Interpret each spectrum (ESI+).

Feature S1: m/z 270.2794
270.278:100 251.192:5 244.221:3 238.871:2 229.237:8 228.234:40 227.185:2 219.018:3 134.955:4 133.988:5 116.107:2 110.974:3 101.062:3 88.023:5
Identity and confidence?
The ion is C17H36NO+. A better scan would help confirm this. It comes off at 7.2 min.

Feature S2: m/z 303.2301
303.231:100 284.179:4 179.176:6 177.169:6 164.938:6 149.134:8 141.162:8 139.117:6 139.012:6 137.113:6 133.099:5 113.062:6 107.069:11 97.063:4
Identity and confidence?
Ion formula probably C18H32NaO2+. A better scan would help confirm this. It comes off at 7.2 min.

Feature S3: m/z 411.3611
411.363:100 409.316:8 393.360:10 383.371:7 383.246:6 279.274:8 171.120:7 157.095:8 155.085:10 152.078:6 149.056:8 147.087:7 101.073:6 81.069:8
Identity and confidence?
Ion formula probably C29H47O+. A better scan would help confirm this. It comes off at 7.1 min.

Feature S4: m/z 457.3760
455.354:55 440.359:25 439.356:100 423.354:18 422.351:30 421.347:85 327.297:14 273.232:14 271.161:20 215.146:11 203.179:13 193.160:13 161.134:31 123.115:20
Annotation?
No annotation. It comes off at 7.2 min.

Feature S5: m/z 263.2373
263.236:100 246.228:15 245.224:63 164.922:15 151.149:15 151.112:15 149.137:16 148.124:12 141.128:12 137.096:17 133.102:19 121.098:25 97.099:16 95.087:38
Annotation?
The ion is C18H31O+. May be an in-source fragment. It comes off at 7.2 min.

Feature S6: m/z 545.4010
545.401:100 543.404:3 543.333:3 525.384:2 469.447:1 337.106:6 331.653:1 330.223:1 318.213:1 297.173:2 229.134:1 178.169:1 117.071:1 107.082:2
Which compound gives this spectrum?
By mass alone: 107.082 C3H11N2O2+. It comes off at 6.9 min.

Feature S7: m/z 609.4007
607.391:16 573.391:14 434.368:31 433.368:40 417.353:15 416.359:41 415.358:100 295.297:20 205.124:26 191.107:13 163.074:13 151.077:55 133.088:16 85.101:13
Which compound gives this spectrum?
Neutral losses: C6H8O6 to 433.368. By mass alone: 85.101 C6H13+. It comes off at 7.1 min.

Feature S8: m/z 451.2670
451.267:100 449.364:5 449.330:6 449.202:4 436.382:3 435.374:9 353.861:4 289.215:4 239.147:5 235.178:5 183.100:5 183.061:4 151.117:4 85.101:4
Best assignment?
The ion is C23H40NaO7+. This ion alone may not settle the call. It comes off at 7.0 min.

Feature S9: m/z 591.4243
591.432:16 589.429:94 588.454:4 573.419:8 571.425:3 430.374:3 429.373:18[C29H49O2+ (C6H10O5 lost)] 413.364:3 412.365:37 411.363:100[C29H47O+ (C6H12O6 lost)] 394.359:7 393.351:18[C29H45+ (C6H14O7 lost)] 159.115:2 145.050:3
What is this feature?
Ion formula probably C35H59O7+. It comes off at 7.1 min.
Possible structures for C35H58O7 [M+H]+ (probability): CCC(CCC(C)C1CCC2C3C(=O)C=C4CC(OC5OC(CO)C(O)C(O)C5O)CCC4(C)C3CCC12C)C(C)C 29% | not listed 71%

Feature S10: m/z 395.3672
395.367:100[C29H47+ (precursor)] 377.326:12 241.195:4[C18H25+ (C11H22 lost)] 195.122:5 173.132:5[C13H17+] 159.117:14[C12H15+] 147.116:8[C11H15+] 145.101:15[C11H13+] 133.101:11[C10H13+] 131.084:5 107.085:4[C8H11+] 95.086:4[C7H11+] 83.086:4[C6H11+] 81.070:12[C6H9+]
Best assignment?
Ion formula probably C29H47+. Class: Steroids and steroid derivatives. It comes off at 6.9 min.
Possible structures (probability): Ikshusterol, CCC(CCC(C)C1CCC2C3C(O)C=C4CC(O)CCC4(C)C3CCC12C)C(C)C as [M+H-2H2O]+ 19% | Stigmast-4-ene-3,6-diol, CCC(CCC(C)C1CCC2C3CC(O)C4=CC(O)CCC4(C)C3CCC12C)C(C)C as [M+H-2H2O]+ 4% | CCC(CCC(C)C1CCC2C3C=CC4=CC=CCC4(C)C3CCC12C)C(C)C as [M+H]+ 4% | not listed 73%

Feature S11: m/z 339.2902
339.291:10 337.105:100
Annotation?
Ion formula probably C21H39O3+. A better scan would help confirm this. Some main peaks are unassigned, so the spectrum may be mixed. It comes off at 7.2 min.

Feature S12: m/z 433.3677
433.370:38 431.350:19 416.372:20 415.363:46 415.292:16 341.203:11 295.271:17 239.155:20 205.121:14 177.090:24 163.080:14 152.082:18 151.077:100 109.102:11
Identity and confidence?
Ion formula probably C28H49O3+. It comes off at 7.1 min.

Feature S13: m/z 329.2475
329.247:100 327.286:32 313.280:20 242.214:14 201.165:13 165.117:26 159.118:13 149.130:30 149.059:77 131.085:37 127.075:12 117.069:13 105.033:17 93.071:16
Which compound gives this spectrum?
Ion formula probably C22H33O2+. It comes off at 7.1 min.

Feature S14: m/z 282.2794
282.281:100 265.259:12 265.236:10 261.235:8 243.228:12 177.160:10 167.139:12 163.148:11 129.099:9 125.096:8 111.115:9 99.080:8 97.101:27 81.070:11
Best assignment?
By mass alone: 125.096 C8H13O+, 99.080 C6H11O+, 97.101 C7H13+, 81.070 C6H9+. It comes off at 7.1 min.

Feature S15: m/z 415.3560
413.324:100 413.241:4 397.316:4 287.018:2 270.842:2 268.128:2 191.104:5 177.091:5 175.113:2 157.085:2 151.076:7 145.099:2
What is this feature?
Ion formula probably C28H47O2+. May be an in-source fragment. Some main peaks are unassigned, so the spectrum may be mixed. It comes off at 7.1 min.

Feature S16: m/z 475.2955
475.300:41[C28H44O4P+ (precursor)] 473.322:36 472.328:19 420.243:16[C24H37O4P+•] 419.236:100[C24H36O4P+ (C4H8 lost)] 364.180:11[C20H29O4P+•] 363.171:100[C20H28O4P+ (C8H16 lost)] 308.113:23 307.110:58[C16H20O4P+ (C12H24 lost)] 251.047:71[C12H12O4P+] 165.088:14 135.078:11 109.105:12 89.024:20
Identity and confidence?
C28H44O4P+; most likely C28H43O4P as [M+H]+. No structure assigned. A better scan would help confirm this. It comes off at 7.2 min.
Possible structures for C28H43O4P [M+H]+ (probability): CC(C)(C)CC(C)(C)c1ccc(OP(=O)(O)Oc2ccc(C(C)(C)CC(C)(C)C)cc2)cc1 16% | bis(2,4-ditert-butylphenyl) hydrogen phosphate, CC(C)(C)c1ccc(OP(=O)(O)Oc2ccc(C(C)(C)C)cc2C(C)(C)C)c(C(C)(C)C)c1 7% | not listed 77%

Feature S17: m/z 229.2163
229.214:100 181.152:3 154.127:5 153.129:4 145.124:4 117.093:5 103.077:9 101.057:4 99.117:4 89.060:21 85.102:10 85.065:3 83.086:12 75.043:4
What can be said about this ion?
By mass alone: 99.117 C7H15+, 89.060 C4H9O2+, 85.065 C5H9O+, 83.086 C6H11+. Possible markers: 89.060 (polyethylene glycol unit). It comes off at 6.9 min.

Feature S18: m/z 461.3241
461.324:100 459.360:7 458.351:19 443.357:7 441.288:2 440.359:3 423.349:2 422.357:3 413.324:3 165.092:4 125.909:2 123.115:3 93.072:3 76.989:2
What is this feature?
Ion formula probably C26H46NaO5+. This ion alone may not settle the call. It comes off at 7.2 min.

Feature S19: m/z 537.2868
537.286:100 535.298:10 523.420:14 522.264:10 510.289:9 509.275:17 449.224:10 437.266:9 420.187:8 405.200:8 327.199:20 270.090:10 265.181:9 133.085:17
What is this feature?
Ion formula probably C33H37N4O3+. A better scan would help confirm this. It comes off at 7.1 min.

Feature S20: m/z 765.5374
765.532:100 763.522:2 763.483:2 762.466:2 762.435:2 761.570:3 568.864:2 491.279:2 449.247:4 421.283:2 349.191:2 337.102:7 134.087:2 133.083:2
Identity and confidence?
Ion formula probably C38H78NaO13+. This ion alone may not settle the call. It comes off at 6.9 min.

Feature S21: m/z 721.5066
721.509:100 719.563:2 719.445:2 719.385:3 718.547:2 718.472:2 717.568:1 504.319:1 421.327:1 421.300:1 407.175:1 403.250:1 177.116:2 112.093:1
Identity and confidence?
Ion formula probably C36H74NaO12+. This ion alone may not settle the call. It comes off at 6.9 min.

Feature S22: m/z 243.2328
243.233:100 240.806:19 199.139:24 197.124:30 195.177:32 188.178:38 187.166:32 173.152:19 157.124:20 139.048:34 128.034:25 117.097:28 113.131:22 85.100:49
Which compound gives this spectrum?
The ion is C15H31O2+. A better scan would help confirm this. It comes off at 7.1 min.

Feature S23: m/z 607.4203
605.401:16 604.422:7 469.364:5 446.368:10 445.370:24 432.398:15 431.387:32[C29H51O2+ (C6H8O6 lost)] 337.099:5 166.096:15 165.091:100[C10H13O2+] 163.075:15[C10H11O2+] 163.052:6 159.030:6 83.084:6
Best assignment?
C35H59O8+; most likely C35H58O8 as [M+H]+. No structure assigned. Class: Prenol lipids. It comes off at 6.9 min.

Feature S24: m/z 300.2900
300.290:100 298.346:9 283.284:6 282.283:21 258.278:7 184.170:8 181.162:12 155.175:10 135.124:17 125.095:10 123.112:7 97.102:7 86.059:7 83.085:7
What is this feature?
C18H38NO2+; most likely C18H37NO2 as [M+H]+. No structure assigned. It comes off at 7.1 min.

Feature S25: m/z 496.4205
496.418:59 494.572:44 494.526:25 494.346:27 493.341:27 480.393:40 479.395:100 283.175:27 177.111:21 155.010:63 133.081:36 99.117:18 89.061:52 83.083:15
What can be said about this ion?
By mass alone: 99.117 C7H15+. It comes off at 7.0 min.

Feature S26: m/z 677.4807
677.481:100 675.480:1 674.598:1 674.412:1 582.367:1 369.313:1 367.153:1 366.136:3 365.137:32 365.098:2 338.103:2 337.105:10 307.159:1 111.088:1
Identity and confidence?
Ion formula probably C34H70NaO11+. This ion alone may not settle the call. It comes off at 6.9 min.

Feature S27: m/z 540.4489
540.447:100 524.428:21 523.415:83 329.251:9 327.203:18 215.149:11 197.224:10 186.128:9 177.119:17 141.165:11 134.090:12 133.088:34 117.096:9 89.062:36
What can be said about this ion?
Ion formula probably C28H62NO8+. A better scan would help confirm this. It comes off at 7.0 min.

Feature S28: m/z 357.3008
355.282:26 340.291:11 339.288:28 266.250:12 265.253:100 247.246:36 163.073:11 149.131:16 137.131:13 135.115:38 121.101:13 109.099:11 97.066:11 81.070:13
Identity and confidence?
The ion is C21H41O4+. A better scan would help confirm this. It comes off at 7.2 min.

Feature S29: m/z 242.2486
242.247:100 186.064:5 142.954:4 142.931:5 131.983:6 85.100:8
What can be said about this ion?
Ion formula probably C15H32NO+. A better scan would help confirm this. It comes off at 6.9 min.

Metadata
Organism: Homo sapiens
Mass spectrometer: maXis
Sample: material: feces
Title: Danone fermentation study
Keywords: fecal, fermentation, fermented foods
Repository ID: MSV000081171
